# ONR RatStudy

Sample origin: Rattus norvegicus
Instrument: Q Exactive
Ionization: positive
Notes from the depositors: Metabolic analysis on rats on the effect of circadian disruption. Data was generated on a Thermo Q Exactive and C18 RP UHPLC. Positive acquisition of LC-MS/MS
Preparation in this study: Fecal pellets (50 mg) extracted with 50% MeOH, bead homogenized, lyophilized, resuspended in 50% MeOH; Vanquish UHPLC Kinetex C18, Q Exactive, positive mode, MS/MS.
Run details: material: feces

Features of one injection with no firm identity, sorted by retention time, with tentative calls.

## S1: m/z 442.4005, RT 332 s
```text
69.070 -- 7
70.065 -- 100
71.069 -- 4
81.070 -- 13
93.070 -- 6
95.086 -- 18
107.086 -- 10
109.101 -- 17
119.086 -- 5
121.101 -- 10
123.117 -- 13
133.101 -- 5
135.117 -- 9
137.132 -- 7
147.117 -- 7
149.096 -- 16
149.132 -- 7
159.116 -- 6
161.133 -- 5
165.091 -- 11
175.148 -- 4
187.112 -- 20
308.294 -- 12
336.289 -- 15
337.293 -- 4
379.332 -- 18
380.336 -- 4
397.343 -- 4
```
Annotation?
Small ions: 149.132 C11H17+, 147.117 C11H15+, 137.132 C10H17+, 135.117 C10H15+, 123.117 C9H15+, 119.086 C9H11+, 109.101 C8H13+, 107.086 C8H11+, 95.086 C7H11+, 93.070 C7H9+, 81.070 C6H9+, 70.065 C4H8N+, 69.070 C5H9+. Candidate ion formulas, none certain: C25H52N3O3+ (score 0.30, explains 95%). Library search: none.

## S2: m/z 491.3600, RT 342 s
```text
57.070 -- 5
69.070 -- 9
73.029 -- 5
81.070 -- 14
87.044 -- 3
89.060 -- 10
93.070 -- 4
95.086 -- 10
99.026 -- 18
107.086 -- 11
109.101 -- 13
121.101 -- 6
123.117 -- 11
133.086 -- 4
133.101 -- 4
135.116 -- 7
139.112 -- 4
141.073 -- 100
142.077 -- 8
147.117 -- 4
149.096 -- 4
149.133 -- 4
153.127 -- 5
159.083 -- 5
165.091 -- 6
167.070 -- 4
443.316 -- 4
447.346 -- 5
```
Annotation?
Small ions: 135.116 C10H15+, 123.117 C9H15+, 109.101 C8H13+, 107.086 C8H11+, 95.086 C7H11+, 89.060 C4H9O2+, 81.070 C6H9+, 69.070 C5H9+. Formula: undetermined. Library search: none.

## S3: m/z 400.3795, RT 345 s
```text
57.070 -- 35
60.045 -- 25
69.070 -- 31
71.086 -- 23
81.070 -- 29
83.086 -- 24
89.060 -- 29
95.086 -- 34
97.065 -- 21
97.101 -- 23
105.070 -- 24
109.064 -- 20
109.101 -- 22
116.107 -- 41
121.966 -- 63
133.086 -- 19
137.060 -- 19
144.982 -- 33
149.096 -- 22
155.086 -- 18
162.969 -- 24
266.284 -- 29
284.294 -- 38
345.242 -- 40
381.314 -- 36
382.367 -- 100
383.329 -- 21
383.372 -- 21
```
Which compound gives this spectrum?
Tentative composition C24H50NO3+. (p = 0.79).
Fragment ions: m/z 57.070 C4H9+ | m/z 60.045 C2H6NO+ | m/z 69.070 C5H9+ | m/z 71.086 C5H11+ | m/z 81.070 C6H9+ | m/z 83.086 C6H11+ | m/z 95.086 C7H11+ | m/z 97.065 C6H9O+ | m/z 97.101 C7H13+ | m/z 105.070 C8H9+ | m/z 109.064 C7H9O+ | m/z 109.101 C8H13+ | m/z 116.107 C6H14NO+ | m/z 149.096 C10H13O+ | m/z 266.284 C18H36N+ | m/z 284.294 C18H38NO+ | m/z 382.367 C24H48NO2+

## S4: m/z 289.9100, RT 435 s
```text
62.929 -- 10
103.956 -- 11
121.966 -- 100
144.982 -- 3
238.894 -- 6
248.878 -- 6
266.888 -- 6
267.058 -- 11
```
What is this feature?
Reads as inorganic or metal-containing ion. (p = 0.80)

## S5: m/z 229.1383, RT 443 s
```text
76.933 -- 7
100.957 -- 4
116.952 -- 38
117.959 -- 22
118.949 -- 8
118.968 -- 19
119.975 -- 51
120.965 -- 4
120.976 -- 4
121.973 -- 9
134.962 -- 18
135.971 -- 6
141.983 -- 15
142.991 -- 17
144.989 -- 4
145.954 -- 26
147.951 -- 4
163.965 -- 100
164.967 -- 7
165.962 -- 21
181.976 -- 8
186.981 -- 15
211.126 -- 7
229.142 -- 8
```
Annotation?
Reads as inorganic or metal-containing ion. (p = 0.80)

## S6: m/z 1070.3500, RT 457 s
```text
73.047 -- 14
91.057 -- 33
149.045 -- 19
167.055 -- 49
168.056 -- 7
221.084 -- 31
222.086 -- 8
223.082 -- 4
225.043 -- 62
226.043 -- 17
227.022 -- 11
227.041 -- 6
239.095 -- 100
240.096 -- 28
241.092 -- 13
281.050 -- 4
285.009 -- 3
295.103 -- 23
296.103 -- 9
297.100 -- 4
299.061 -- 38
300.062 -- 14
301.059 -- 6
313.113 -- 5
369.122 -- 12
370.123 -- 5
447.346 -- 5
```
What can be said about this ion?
Reads as siloxane background ion. (p = 0.95)
